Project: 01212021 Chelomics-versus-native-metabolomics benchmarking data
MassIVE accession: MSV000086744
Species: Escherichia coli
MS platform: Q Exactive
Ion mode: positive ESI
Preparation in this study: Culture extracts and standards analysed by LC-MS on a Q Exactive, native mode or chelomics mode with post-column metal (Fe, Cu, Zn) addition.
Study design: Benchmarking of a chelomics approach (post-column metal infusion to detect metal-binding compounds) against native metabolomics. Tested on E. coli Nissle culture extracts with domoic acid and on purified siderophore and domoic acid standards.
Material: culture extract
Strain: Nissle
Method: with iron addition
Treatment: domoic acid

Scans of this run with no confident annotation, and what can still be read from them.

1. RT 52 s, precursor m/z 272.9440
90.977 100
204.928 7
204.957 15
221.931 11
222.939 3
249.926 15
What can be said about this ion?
Likely inorganic or metal-containing ion.

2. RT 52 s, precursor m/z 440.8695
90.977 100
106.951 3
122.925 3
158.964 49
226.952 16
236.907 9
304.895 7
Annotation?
Likely inorganic or metal-containing ion.

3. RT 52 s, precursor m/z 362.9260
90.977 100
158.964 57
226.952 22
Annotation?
Likely inorganic or metal-containing ion.

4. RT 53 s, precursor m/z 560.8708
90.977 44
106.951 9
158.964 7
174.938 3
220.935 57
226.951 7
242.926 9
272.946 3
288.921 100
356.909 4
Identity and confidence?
Likely inorganic or metal-containing ion.

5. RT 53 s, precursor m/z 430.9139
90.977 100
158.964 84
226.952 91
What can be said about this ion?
Likely salt cluster ion: C6H6O12Na7+.

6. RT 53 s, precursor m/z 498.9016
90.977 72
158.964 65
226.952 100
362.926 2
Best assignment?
Likely salt cluster ion: C7H3O10F6Na6+.

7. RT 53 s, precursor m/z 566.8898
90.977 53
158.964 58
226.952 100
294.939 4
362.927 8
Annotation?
Likely inorganic or metal-containing ion.

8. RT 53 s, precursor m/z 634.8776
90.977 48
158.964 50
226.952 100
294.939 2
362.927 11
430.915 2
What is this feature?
Likely inorganic or metal-containing ion.

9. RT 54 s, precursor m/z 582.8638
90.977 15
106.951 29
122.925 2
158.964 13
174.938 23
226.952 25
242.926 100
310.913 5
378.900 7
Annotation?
Likely inorganic or metal-containing ion.

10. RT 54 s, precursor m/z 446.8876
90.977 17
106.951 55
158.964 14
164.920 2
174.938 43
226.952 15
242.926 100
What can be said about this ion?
Likely inorganic or metal-containing ion.

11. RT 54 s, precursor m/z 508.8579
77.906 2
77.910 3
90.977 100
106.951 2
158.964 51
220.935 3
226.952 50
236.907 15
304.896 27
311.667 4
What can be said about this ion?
Likely inorganic or metal-containing ion.

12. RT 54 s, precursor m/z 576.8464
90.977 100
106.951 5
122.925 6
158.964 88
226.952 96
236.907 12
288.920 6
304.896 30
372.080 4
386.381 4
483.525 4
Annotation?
Likely inorganic or metal-containing ion.

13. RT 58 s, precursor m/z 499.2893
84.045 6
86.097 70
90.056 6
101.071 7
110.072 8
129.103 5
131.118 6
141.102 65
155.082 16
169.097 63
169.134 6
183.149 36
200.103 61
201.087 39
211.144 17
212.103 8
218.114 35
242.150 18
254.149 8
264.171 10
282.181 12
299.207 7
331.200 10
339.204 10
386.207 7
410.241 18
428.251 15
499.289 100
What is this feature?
Likely formula C22H38N6O7 ([M+H]+, ion C22H39N6O7+). Class: Polypeptides.
Possible structures for C22H38N6O7 [M+H]+ (probability): CC(C)CC(NC(=O)C1CCCN1C(=O)C(C)N)C(=O)NC(CCC(N)=O)C(=O)NC(C)C(=O)O (in silico), p=0.13; not listed, p=0.87
Fragment ions: 84.045 = C4H6NO+; 86.097 = C5H12N+; 90.056 = C3H8NO2+; 101.071 = C4H9N2O+; 110.072 = C5H8N3+; 129.103 = C6H13N2O+; 131.118 = C6H15N2O+; 141.102 = C7H13N2O+; 155.082 = C7H11N2O2+; 169.097 = C8H13N2O2+; 169.134 = C9H17N2O+; 183.149 = C10H19N2O+; 200.103 = C8H14N3O3+; 201.087 = C8H13N2O4+; 211.144 = C11H19N2O2+; 212.103 = C9H14N3O3+; 218.114 = C8H16N3O4+; 242.150 = C11H20N3O3+; 264.171 = C14H22N3O2+; 282.181 = C14H24N3O3+; 339.204 = C16H27N4O4+ (C6H12N2O3 lost); 410.241 = C19H32N5O5+ (C3H7NO2 lost); 428.251 = C19H34N5O6+ (C3H5NO lost); 499.289 = C22H39N6O7+ precursor

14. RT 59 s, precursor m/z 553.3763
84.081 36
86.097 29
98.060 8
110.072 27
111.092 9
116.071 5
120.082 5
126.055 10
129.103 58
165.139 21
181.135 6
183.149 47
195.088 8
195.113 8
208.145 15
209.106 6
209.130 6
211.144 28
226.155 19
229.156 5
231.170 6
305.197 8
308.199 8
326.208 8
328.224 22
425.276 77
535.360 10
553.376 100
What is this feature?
Small ions: 165.139 C10H17N2+, 129.103 C6H13N2O+, 126.055 C6H8NO2+, 120.082 C8H10N+, 116.071 C5H10NO2+, 111.092 C6H11N2+, 110.072 C5H8N3+, 98.060 C5H8NO+, 86.097 C5H12N+, 84.081 C5H10N+. Formula: undetermined. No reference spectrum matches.

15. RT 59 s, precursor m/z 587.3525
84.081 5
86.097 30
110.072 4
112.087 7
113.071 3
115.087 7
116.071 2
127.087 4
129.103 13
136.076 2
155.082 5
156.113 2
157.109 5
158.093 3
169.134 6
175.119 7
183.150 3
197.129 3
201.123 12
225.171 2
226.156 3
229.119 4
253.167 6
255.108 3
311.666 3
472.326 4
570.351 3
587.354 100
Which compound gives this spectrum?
Small ions: 158.093 C6H12N3O2+, 157.109 C6H13N4O+, 156.113 C7H14N3O+, 155.082 C7H11N2O2+, 136.076 C8H10NO+, 129.103 C6H13N2O+, 127.087 C6H11N2O+, 116.071 C5H10NO2+, 115.087 C5H11N2O+, 113.071 C5H9N2O+, 112.087 C5H10N3+, 110.072 C5H8N3+, 86.097 C5H12N+, 84.081 C5H10N+. Formula: undetermined. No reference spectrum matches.

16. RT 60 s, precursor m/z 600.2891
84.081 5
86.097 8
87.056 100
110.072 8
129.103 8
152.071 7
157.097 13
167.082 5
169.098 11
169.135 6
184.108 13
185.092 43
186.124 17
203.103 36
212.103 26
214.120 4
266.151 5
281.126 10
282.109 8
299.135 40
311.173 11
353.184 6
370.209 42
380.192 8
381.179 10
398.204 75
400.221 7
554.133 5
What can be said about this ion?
Small ions: 169.135 C9H17N2O+, 169.098 C8H13N2O2+, 152.071 C8H10NO2+, 129.103 C6H13N2O+, 87.056 C3H7N2O+, 86.097 C5H12N+. Formula: undetermined. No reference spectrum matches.

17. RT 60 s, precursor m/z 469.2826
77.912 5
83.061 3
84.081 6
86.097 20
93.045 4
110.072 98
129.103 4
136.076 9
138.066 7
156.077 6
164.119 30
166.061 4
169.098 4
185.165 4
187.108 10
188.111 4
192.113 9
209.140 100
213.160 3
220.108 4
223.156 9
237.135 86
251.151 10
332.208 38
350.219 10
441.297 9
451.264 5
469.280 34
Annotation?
Small ions: 164.119 C9H14N3+, 156.077 C6H10N3O2+, 138.066 C6H8N3O+, 136.076 C8H10NO+, 110.072 C5H8N3+, 86.097 C5H12N+, 84.081 C5H10N+. Formula: undetermined. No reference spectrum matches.

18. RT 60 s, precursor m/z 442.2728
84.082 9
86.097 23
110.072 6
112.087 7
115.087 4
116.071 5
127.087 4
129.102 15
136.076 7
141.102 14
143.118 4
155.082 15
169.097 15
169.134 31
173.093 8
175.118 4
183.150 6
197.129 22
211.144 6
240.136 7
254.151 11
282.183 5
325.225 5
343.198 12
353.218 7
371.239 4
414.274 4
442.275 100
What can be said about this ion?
Small ions: 173.093 C7H13N2O3+, 127.087 C6H11N2O+, 116.071 C5H10NO2+, 115.087 C5H11N2O+, 112.087 C5H10N3+, 110.072 C5H8N3+, 86.097 C5H12N+, 84.082 C5H10N+. Ranked ion formulas (unconfirmed): C22H40N3O4S+ (96% of fragment height). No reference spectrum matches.

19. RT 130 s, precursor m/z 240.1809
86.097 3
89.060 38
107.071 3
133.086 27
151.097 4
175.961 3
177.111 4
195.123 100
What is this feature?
Likely 3,6,9,12-Tetraoxatetradecan-1-ol, CCOCCOCCOCCOCCO (C10H22O5, [M+NH4]+). Class: Organooxygen compounds.
Possible structures for C10H22O5 [M+NH4]+ (probability): 3,6,9,12-Tetraoxatetradecan-1-ol, CCOCCOCCOCCOCCO, p=0.73; not listed, p=0.27
Fragment ions: 89.060 = C4H9O2+ (C6H17NO3 lost); 151.097 = C6H15O4+ (*OCCOCCOCCO); 195.123 = C8H19O5+ (C2H7N lost)
